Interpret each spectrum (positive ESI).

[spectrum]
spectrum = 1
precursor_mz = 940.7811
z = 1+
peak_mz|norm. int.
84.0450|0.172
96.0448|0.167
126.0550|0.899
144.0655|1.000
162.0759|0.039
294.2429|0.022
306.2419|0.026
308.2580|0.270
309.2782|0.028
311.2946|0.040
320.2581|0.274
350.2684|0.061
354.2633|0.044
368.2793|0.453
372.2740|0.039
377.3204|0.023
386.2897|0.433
By mass alone: 144.0655 C6H10NO3+, 96.0448 C5H6NO+, 84.0450 C4H6NO+. No formula scored well. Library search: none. Eluted at 60.4 min.

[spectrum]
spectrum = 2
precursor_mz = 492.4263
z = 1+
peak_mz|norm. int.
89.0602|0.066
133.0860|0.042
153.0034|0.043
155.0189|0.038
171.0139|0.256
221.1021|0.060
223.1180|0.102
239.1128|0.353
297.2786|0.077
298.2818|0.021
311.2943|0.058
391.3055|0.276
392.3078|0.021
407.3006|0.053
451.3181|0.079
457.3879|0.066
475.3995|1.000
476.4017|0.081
Losses from the precursor: NH3 to 475.3995. By mass alone: 89.0602 C4H9O2+. No formula scored well. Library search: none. Eluted at 60.7 min.

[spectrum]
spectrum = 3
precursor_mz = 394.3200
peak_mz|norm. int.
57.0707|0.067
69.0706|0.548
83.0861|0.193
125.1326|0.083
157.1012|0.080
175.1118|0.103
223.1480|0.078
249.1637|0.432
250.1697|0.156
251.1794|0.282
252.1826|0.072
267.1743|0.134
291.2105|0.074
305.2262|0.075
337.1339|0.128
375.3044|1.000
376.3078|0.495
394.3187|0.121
Tentative composition C28H41O+. The selected precursor is its M+1 isotope peak. Eluted at 61.0 min.

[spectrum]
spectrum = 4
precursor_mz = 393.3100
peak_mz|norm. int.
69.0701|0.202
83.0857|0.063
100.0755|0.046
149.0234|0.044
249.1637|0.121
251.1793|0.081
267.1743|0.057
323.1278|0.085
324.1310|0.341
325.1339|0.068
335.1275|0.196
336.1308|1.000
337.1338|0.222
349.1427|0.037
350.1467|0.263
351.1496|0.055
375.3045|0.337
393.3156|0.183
By mass alone: 83.0857 C6H11+, 69.0701 C5H9+. No formula scored well. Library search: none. Eluted at 60.8 min.

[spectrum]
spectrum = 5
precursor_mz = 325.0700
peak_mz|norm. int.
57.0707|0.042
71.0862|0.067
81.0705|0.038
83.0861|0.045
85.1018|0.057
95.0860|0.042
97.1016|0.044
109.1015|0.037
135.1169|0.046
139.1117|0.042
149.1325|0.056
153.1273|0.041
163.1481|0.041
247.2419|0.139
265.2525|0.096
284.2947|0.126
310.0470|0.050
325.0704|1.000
By mass alone: 109.1015 C8H13+, 97.1016 C7H13+, 95.0860 C7H11+, 85.1018 C6H13+, 83.0861 C6H11+, 81.0705 C6H9+, 71.0862 C5H11+, 57.0707 C4H9+. No formula scored well. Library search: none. Eluted at 60.7 min.

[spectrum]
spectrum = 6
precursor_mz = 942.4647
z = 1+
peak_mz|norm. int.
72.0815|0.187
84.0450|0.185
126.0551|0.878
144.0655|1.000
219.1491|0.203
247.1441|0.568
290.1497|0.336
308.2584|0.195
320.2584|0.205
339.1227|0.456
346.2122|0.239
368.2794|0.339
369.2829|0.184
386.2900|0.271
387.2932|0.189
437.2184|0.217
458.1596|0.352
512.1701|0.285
By mass alone: 144.0655 C6H10NO3+, 84.0450 C4H6NO+, 72.0815 C4H10N+. No formula scored well. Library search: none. Eluted at 61.1 min.

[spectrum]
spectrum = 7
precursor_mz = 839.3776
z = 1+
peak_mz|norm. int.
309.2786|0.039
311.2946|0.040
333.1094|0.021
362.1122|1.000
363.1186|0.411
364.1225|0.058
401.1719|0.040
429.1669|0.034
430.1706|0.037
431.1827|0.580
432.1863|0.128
Tentative composition C50H56NaO10+. Eluted at 61.2 min.
Assigned peaks: 311.2946: C20H39O2+ | 362.1122: C20H19NaO5+• | 363.1186: C29H15+ | 401.1719: C24H26NaO4+

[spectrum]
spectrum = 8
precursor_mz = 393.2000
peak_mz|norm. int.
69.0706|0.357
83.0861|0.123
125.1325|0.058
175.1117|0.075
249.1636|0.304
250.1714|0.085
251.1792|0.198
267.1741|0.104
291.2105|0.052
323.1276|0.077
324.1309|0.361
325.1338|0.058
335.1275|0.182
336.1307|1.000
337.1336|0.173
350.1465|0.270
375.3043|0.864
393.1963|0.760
By mass alone: 125.1325 C9H17+, 83.0861 C6H11+, 69.0706 C5H9+. No formula scored well. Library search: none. Eluted at 60.9 min.

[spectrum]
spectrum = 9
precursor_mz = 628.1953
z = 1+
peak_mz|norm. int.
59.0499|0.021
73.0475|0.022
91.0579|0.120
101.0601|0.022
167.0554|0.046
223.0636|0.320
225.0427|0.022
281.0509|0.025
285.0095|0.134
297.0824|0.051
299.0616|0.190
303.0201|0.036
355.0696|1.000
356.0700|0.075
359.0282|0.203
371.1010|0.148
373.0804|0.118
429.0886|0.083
Likely siloxane background ion. Eluted at 60.9 min.

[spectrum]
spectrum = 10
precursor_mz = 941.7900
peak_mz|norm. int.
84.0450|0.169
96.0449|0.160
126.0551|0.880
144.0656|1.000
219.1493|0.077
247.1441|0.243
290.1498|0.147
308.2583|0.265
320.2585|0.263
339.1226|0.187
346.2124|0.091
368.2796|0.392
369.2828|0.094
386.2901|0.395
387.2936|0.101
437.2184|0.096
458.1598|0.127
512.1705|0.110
By mass alone: 144.0656 C6H10NO3+, 96.0449 C5H6NO+, 84.0450 C4H6NO+. No formula scored well. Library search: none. Eluted at 61.2 min.

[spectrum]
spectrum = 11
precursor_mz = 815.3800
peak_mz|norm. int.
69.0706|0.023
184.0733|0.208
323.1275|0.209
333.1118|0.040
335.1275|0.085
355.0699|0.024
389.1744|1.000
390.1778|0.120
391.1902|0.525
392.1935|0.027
Tentative composition C50H55O10+. Another ion of the same compound would help confirm this. Eluted at 61.0 min.
Assigned peaks: 184.0733: C9H12O4+• | 323.1275: C20H19O4+ | 333.1118: C21H17O4+ | 335.1275: C21H19O4+ | 389.1744: C25H25O4+ | 391.1902: C25H27O4+

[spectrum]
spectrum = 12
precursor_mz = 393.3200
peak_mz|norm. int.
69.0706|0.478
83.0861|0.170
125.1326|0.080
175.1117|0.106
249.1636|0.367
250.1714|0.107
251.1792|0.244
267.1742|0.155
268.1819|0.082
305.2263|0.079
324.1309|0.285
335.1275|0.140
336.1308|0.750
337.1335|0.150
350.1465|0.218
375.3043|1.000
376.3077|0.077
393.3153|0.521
By mass alone: 125.1326 C9H17+, 83.0861 C6H11+, 69.0706 C5H9+. No formula scored well. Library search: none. Eluted at 61.3 min.

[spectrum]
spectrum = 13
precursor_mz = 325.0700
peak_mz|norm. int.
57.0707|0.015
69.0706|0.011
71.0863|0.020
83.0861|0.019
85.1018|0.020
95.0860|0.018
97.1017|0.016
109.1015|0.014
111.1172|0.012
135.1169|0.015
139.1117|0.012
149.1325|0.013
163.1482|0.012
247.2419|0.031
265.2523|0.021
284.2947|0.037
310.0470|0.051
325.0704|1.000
By mass alone: 111.1172 C8H15+, 109.1015 C8H13+, 97.1017 C7H13+, 95.0860 C7H11+, 85.1018 C6H13+, 83.0861 C6H11+, 71.0863 C5H11+, 69.0706 C5H9+, 57.0707 C4H9+. No formula scored well. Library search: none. Eluted at 61.3 min.

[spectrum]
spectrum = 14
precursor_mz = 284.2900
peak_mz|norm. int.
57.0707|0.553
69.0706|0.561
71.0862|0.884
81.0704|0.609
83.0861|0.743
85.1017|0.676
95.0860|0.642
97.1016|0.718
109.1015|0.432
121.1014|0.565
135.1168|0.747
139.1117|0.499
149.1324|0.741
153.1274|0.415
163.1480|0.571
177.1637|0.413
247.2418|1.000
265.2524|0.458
By mass alone: 83.0861 C6H11+, 81.0704 C6H9+, 71.0862 C5H11+, 69.0706 C5H9+, 57.0707 C4H9+. No formula scored well. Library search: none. Eluted at 60.7 min.

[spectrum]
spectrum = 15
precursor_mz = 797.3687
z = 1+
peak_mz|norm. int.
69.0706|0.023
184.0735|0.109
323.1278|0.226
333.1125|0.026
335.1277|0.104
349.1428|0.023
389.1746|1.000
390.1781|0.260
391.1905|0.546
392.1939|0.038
Tentative composition C50H53O9+. Likely class: 2-arylbenzofuran flavonoids. Eluted at 60.9 min.
Assigned peaks: 184.0735: C9H12O4+• | 323.1278: C20H19O4+ | 335.1277: C21H19O4+ | 389.1746: C25H25O4+ | 391.1905: C25H27O4+

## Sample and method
Source: Aspergillus nidulans
Mass spectrometer: Q Exactive
Study design: Aspergillus nidulans wild type is compared with a strain in which the histone deacetylase RpdA is knocked down, to see how HDAC loss changes the secondary metabolome. Three biological replicates of each strain were extracted with organic solvent.
Preparation in this study: Organic solvent extracts of fungal cultures analysed by LC-MS/MS on a Q Exactive.
Sample: extract: organic solvent extract; strain: FGSC A4; genotype: wild type
Project: Effect of HDAC inhibition on metabolome of Aspergillus nidulans and discovery of many aspercryptins
Tags: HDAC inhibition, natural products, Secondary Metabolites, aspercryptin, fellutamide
